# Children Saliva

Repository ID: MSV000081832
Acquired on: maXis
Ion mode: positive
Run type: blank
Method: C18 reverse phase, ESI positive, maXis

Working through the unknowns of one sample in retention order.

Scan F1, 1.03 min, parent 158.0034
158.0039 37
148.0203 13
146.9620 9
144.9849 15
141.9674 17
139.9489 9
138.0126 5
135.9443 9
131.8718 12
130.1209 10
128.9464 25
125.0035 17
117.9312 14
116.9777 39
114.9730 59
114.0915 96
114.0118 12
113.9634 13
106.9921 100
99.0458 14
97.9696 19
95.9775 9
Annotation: Likely inorganic or metal-containing ion. This scan alone may not settle the call.

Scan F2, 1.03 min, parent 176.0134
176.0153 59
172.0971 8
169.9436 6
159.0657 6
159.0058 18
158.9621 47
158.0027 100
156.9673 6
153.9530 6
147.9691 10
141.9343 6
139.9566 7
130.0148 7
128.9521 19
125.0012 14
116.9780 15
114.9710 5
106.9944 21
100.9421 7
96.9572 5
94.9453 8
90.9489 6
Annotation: Likely inorganic or metal-containing ion. This scan alone may not settle the call.

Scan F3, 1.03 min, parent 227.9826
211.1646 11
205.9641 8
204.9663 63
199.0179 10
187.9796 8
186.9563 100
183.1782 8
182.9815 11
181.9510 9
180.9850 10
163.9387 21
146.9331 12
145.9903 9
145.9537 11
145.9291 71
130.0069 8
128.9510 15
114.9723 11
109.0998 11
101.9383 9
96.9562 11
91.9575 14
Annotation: Likely inorganic or metal-containing ion. This scan alone may not settle the call.

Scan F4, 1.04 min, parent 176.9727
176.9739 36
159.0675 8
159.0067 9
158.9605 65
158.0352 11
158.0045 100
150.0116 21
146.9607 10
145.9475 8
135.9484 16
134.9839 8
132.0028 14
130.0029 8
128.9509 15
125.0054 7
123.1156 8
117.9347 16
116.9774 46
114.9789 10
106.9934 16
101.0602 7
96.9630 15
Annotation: Losses from the precursor: CH2O to 146.9607. No formula scored well. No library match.

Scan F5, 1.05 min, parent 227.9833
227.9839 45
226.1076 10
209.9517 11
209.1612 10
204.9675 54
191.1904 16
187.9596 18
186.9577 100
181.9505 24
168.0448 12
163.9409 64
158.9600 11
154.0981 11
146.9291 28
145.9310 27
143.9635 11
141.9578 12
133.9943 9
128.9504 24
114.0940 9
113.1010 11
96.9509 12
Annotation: Likely inorganic or metal-containing ion. This scan alone may not settle the call.

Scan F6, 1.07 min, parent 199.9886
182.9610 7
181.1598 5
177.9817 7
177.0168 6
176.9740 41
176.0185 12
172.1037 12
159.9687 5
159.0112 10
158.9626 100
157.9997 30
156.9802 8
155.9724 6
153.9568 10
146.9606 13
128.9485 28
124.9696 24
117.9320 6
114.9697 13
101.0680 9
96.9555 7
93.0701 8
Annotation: Likely inorganic or metal-containing ion. This scan alone may not settle the call.

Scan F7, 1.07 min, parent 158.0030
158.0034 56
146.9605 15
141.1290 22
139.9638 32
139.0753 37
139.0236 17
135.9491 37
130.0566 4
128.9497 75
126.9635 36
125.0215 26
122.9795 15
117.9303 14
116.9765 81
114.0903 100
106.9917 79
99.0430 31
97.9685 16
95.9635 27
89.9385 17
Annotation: Likely inorganic or metal-containing ion. This scan alone may not settle the call.

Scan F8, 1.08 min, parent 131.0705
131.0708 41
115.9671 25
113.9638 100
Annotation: Best ion formula, uncertain: C6H11O3+. This scan alone may not settle the call. Much of the strong signal is not assigned to this ion.
